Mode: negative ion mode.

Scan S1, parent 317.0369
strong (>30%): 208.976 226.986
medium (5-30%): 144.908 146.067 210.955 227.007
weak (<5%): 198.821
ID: Reads as inorganic or metal-containing ion. Estimated probability 0.80. Retention 2.2 min.

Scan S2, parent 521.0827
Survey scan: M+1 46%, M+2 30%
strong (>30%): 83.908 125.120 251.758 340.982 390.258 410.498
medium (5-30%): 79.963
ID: Reads as inorganic or metal-containing ion. Estimated probability 0.65. Retention 2.0 min.

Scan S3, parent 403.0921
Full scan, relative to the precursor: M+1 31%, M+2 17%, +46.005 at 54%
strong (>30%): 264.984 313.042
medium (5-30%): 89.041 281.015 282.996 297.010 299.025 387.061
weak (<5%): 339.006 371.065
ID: Ranked ion formulas (unconfirmed): C13H23O12S- (score 0.33, explains 60%). Retention 2.2 min.

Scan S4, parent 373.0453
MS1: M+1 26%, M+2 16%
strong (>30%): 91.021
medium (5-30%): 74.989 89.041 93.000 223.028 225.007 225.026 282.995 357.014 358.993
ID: Ranked ion formulas (unconfirmed): C12H13N4O8S- (score 0.08, explains 63%). Retention 1.9 min.

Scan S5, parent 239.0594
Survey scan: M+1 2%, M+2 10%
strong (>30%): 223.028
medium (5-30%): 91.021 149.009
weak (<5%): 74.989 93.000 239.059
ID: Ranked ion formulas (unconfirmed): C11H12ClN2O2- (score 0.19, explains 81%). Retention 2.2 min.

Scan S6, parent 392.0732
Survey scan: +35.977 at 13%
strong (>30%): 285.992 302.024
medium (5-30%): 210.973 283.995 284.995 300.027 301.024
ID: Ranked ion formulas (unconfirmed): C17H18N3O4S2- (score 0.08, explains 100%). Retention 2.1 min.

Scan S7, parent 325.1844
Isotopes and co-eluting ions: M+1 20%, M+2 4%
strong (>30%): 325.185 [C18H29O3S- (precursor)]
medium (5-30%): 183.012 [C8H7O3S- (C10H22 lost)] 213.117 216.870
ID: Likely formula C18H30O3S ([M-H]-, ion C18H29O3S-). Likely class: Benzene and substituted derivatives. Estimated probability 0.77. Retention 1.9 min.
Structure candidates for C18H30O3S [M-H]-, most likely first: Dodecylbenzenesulfonic acid, CCCCCCCCCCCCc1ccc(S(=O)(=O)O)cc1 30%; 4-dodecan-3-ylbenzenesulfonic acid, CCCCCCCCCC(CC)c1ccc(S(=O)(=O)O)cc1 6%; 2-dodecylbenzenesulfonic acid, CCCCCCCCCCCCc1ccccc1S(=O)(=O)O 5%; not listed 59%

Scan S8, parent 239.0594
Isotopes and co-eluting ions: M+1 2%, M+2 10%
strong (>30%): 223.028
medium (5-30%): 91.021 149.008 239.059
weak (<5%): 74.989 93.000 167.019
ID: Ranked ion formulas (unconfirmed): C11H12ClN2O2- (score 0.17, explains 72%). Retention 1.9 min.

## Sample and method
Sample origin: Homo sapiens
Instrument: Thermo Scientific Q Exactive Orbitrap
Clinical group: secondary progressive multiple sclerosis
Treatment: intracerebroventricular transplantation of allogeneic neural stem cells
Method: lipidomics negative mode
Material: cerebrospinal fluid
Time: 12 months after transplantation
Sample: time group: FU12
Project: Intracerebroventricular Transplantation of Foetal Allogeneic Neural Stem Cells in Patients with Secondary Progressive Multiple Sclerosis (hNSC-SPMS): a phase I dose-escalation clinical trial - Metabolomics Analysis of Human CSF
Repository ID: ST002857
